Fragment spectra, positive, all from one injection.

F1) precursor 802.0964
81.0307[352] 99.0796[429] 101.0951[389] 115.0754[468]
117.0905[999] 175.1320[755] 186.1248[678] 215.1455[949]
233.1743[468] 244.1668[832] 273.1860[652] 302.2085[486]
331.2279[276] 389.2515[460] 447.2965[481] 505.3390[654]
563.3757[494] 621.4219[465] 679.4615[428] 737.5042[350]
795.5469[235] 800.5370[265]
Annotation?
Fragments with one fitting formula: 115.0754 C6H11O2+. tR 527 s.

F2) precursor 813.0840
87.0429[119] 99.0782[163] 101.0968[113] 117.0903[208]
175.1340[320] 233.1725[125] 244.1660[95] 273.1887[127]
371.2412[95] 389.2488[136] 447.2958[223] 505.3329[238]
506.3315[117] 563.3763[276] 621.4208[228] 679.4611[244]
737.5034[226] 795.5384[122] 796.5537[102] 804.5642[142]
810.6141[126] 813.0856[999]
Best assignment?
Fragments with one fitting formula: 101.0968 C6H13O+. tR 524 s.

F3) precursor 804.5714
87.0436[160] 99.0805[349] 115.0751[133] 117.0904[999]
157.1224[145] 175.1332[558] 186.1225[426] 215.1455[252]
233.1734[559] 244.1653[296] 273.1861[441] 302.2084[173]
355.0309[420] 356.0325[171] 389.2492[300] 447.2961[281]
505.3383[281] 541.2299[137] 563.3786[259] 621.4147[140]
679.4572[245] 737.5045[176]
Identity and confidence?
Fragments with one fitting formula: 157.1224 C9H17O2+, 99.0805 C6H11O+, 87.0436 C4H7O2+. tR 523 s.

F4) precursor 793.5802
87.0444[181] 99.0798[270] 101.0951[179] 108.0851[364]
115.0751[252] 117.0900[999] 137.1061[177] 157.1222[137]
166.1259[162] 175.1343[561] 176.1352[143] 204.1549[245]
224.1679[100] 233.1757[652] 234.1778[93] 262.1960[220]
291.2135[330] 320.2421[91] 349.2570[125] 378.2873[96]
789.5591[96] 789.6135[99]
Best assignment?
Fragments with one fitting formula: 157.1222 C9H17O2+, 87.0444 C4H7O2+. tR 525 s.

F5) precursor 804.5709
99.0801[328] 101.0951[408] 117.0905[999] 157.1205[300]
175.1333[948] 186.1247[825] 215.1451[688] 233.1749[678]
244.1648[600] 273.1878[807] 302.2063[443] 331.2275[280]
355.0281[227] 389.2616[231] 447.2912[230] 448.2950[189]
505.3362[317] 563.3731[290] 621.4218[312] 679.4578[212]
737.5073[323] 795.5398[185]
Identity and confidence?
No annotation. tR 524 s.

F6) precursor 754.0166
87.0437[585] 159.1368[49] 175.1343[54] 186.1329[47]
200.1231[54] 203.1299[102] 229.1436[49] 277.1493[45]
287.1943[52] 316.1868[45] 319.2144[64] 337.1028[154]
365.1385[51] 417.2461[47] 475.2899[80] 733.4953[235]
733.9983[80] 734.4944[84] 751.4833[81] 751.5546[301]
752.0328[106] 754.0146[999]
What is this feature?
Fragments with one fitting formula: 87.0437 C4H7O2+. tR 524 s.

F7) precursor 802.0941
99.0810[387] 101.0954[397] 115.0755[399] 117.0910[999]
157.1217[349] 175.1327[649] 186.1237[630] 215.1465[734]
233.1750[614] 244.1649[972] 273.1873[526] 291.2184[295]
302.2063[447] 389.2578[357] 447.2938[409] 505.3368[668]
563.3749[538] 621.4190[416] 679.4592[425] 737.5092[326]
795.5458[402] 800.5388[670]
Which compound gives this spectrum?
Fragments with one fitting formula: 117.0910 C6H13O2+, 115.0755 C6H11O2+, 99.0810 C6H11O+. tR 528 s.

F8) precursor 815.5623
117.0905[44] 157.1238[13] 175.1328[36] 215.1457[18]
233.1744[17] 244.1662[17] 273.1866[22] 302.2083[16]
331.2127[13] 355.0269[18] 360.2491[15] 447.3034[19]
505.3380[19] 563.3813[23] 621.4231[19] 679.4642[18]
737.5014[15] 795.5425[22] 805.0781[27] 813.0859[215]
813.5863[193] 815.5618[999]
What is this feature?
Ion formula probably C42H82NNaO10P+. The selected precursor is its M+1 isotope peak. tR 523 s.

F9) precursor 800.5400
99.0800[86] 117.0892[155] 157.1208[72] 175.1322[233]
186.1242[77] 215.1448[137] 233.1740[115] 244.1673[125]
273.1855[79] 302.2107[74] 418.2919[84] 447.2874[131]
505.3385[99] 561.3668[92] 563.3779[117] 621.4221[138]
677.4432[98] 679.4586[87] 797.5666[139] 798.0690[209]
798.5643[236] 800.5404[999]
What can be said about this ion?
Ion formula probably C43H79NO10P+. A better scan would help confirm this. (p = 0.69). tR 530 s.
Peaks:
800.5404 C43H79NO10P+ (precursor)
679.4586 C38H66NO7P+•
561.3668 C32H51NO7+•
447.2874 C23H44O6P+
302.2107 C19H28NO2+
273.1855 C18H25O2+
233.1740 C12H25O4+
175.1322 C9H19O3+
99.0800 C6H11O+

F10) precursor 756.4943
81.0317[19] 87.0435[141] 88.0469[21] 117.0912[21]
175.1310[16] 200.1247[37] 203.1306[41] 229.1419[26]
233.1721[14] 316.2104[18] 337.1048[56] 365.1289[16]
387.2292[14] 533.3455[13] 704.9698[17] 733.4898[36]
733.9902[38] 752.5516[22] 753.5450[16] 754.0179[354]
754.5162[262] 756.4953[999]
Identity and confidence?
Fragments with one fitting formula: 117.0912 C6H13O2+, 87.0435 C4H7O2+. tR 525 s.

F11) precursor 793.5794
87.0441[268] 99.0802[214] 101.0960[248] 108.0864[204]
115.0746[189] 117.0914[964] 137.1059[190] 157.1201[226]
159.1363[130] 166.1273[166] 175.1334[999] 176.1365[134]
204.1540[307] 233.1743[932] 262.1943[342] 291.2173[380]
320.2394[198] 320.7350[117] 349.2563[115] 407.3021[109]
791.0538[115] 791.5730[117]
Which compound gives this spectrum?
Fragments with one fitting formula: 117.0914 C6H13O2+, 87.0441 C4H7O2+. tR 526 s.

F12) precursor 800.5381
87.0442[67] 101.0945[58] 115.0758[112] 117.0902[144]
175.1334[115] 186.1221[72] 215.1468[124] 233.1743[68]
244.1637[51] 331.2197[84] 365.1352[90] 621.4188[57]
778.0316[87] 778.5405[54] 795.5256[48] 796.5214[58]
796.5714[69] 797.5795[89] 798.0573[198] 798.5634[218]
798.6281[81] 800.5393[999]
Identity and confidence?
Ion formula probably C43H79NO10P+. A better scan would help confirm this. tR 531 s.

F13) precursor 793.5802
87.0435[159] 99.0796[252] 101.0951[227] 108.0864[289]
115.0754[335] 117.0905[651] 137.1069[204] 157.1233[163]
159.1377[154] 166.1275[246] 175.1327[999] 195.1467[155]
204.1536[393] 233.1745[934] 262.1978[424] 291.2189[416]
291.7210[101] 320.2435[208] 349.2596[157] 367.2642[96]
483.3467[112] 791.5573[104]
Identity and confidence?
Fragments with one fitting formula: 137.1069 C8H13N2+, 115.0754 C6H11O2+, 87.0435 C4H7O2+. tR 527 s.

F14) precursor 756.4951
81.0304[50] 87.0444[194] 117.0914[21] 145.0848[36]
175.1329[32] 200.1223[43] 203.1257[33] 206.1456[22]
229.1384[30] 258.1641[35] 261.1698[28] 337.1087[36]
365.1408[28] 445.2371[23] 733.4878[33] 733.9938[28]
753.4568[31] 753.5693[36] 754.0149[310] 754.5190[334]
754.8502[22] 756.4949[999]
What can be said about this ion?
Fragments with one fitting formula: 117.0914 C6H13O2+, 87.0444 C4H7O2+. tR 523 s.

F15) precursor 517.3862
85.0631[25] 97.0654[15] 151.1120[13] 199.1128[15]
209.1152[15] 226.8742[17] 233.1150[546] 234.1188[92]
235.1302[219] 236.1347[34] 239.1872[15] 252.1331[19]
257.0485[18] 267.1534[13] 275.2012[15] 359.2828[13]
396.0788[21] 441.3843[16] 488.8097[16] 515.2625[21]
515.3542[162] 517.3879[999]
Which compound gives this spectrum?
Ion formula probably C30H54NaO5+. This ion alone may not settle the call. (p = 0.70). tR 526 s.
Peaks:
517.3879 C30H54NaO5+ (precursor)
235.1302 C12H20NaO3+
233.1150 C12H18NaO3+

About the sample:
Sample origin: Homo sapiens
MS platform: maXis
Study design: Stool samples from people who do or do not consume fermented foods were analysed by untargeted LC-MS/MS to find metabolites linked to fermented food consumption. Samples come from a 4-week longitudinal cohort.
Sample metadata: material: feces
Dataset: Danone fermentation study
